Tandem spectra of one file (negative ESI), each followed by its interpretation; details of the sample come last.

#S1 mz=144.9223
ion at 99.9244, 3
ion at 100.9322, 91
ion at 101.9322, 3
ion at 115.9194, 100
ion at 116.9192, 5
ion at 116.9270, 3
Likely inorganic or metal-containing ion. Eluted at 8.1 min. Collision energy 21.5.

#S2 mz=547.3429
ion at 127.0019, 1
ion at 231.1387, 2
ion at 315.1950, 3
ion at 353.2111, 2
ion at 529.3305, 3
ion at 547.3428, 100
Tentative composition C35H47O5-. Eluted at 8.2 min. Collision energy 21.5.

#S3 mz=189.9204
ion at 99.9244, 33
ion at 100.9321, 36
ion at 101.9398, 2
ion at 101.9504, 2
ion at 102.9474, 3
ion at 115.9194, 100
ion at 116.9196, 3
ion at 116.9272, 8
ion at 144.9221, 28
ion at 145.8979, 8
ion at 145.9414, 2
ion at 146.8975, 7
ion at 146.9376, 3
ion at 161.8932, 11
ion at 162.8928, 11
Likely inorganic or metal-containing ion. Eluted at 8.2 min. Collision energy 21.5.

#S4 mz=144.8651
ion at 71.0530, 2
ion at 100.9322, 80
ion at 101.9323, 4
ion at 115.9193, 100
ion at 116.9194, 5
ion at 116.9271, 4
Likely inorganic or metal-containing ion. The spectrum may be mixed. Eluted at 8.1 min. Collision energy 21.5.

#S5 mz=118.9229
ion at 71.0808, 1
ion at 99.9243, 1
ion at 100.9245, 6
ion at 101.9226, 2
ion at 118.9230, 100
Likely inorganic or metal-containing ion. Eluted at 8.1 min. Collision energy 21.5.

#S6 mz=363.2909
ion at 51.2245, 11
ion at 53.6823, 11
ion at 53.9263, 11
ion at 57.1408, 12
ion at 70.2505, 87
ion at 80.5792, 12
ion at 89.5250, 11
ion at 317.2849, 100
Ion formula C23H39O3-; adduct and structure open. A better scan would help confirm this. Much of the strong signal is not assigned to this ion. Eluted at 8.1 min. Collision energy 21.5.

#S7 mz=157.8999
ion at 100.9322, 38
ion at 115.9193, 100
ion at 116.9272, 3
Likely inorganic or metal-containing ion. Eluted at 8.1 min. Collision energy 21.5.

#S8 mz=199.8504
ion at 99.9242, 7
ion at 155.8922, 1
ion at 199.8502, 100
Likely inorganic or metal-containing ion. A better scan would help confirm this. Eluted at 8.1 min. Collision energy 21.5.

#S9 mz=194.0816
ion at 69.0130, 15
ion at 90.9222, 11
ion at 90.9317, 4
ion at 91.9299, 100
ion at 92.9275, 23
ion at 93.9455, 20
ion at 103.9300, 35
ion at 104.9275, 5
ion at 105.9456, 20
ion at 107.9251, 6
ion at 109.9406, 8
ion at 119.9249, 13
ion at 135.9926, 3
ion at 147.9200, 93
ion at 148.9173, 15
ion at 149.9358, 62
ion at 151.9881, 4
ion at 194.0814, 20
Likely inorganic or metal-containing ion. The spectrum may be mixed. Eluted at 8.1 min. Collision energy 21.5.

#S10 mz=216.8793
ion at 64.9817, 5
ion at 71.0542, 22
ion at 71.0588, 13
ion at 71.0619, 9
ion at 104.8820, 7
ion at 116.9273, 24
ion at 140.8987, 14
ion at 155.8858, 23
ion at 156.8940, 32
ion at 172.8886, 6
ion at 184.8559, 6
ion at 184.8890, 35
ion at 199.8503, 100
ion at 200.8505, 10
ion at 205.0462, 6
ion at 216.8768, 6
Likely inorganic or metal-containing ion. The spectrum may be mixed. Eluted at 8.2 min. Collision energy 21.5.

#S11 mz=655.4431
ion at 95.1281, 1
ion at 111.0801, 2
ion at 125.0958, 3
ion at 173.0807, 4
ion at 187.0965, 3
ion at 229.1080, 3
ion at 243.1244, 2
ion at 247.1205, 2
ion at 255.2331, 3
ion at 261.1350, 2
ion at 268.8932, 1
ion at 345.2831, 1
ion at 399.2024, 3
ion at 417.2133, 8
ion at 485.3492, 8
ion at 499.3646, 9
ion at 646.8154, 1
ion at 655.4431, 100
Tentative composition C36H63O10-. Eluted at 8.2 min. Collision energy 21.5.
Peaks:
  655.4431 = C36H63O10- precursor
  499.3646 = C28H51O7- loss of C8H12O3
  485.3492 = C27H49O7- loss of C9H14O3
  417.2133 = C20H33O9-
  399.2024 = C20H31O8-
  261.1350 = C12H21O6-
  255.2331 = C16H31O2-
  243.1244 = C12H19O5-
  229.1080 = C11H17O5-

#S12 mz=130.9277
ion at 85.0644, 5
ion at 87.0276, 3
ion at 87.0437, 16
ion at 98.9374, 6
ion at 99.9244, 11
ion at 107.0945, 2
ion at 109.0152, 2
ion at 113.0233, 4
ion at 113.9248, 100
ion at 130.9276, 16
Likely inorganic or metal-containing ion. Eluted at 8.2 min. Collision energy 21.5.

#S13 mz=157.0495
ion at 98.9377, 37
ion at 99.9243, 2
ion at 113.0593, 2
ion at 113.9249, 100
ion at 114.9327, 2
Likely inorganic or metal-containing ion. The spectrum may be mixed. Eluted at 8.1 min. Collision energy 21.5.

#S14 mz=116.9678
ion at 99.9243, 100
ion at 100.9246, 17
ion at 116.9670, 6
Likely inorganic or metal-containing ion. A better scan would help confirm this. The spectrum may be mixed. Eluted at 8.2 min. Collision energy 21.5.

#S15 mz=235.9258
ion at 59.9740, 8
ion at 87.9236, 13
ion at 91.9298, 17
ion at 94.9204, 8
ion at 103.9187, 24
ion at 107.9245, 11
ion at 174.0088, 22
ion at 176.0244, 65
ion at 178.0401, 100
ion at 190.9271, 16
Likely inorganic or metal-containing ion. A better scan would help confirm this. Eluted at 8.1 min. Collision energy 21.5.

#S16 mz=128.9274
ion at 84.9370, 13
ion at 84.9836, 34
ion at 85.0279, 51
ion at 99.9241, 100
Likely inorganic or metal-containing ion. The spectrum may be mixed. Eluted at 8.2 min. Collision energy 21.5.

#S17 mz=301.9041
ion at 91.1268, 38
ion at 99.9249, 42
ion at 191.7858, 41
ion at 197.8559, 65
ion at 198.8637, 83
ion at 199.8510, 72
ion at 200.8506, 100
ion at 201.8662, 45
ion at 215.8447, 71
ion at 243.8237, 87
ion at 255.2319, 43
Likely inorganic or metal-containing ion. Eluted at 8.1 min. Collision energy 21.5.

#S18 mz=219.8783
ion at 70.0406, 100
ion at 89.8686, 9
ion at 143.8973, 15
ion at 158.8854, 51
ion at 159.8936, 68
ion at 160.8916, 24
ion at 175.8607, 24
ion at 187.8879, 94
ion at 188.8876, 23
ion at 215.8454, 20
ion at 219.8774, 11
Likely inorganic or metal-containing ion. Eluted at 8.2 min. Collision energy 21.5.

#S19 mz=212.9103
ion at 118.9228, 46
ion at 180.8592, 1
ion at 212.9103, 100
Likely inorganic or metal-containing ion. Eluted at 8.2 min. Collision energy 21.5.

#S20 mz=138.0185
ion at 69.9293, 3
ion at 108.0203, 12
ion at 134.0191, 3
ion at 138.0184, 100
Likely inorganic or metal-containing ion. A better scan would help confirm this. Eluted at 8.2 min. Collision energy 21.5.

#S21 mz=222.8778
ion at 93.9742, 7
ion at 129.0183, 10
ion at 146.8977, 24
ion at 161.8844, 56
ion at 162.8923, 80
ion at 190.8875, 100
Likely inorganic or metal-containing ion. Eluted at 8.2 min. Collision energy 21.5.

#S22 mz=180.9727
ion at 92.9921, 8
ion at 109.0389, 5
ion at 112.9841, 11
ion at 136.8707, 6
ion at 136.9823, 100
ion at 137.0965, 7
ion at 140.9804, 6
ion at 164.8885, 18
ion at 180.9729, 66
Likely inorganic or metal-containing ion. Eluted at 8.2 min. Collision energy 21.5.

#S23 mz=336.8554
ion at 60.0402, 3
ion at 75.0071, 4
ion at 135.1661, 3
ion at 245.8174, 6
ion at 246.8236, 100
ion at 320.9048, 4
Likely inorganic or metal-containing ion. Eluted at 8.1 min. Collision energy 21.5.

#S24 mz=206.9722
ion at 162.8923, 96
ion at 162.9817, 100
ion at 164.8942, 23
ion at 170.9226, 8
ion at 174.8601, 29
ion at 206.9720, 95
Likely inorganic or metal-containing ion. The spectrum may be mixed. Eluted at 8.1 min. Collision energy 21.5.

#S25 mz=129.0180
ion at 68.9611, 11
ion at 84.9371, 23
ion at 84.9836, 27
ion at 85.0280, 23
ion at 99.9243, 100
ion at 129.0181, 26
Likely inorganic or metal-containing ion. The spectrum may be mixed. Eluted at 8.1 min. Collision energy 21.5.

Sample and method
Sample origin: Solanum lycopersicum
Acquired on: Thermo Q Exactive Plus Orbitrap
Preparation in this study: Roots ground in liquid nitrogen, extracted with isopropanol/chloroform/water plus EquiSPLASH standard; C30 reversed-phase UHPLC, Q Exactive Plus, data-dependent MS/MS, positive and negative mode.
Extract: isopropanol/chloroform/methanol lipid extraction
Method: C30 reversed phase, negative mode
Material: roots
Strain: Moneymaker
Treatment: control (no waterlogging)
Dataset: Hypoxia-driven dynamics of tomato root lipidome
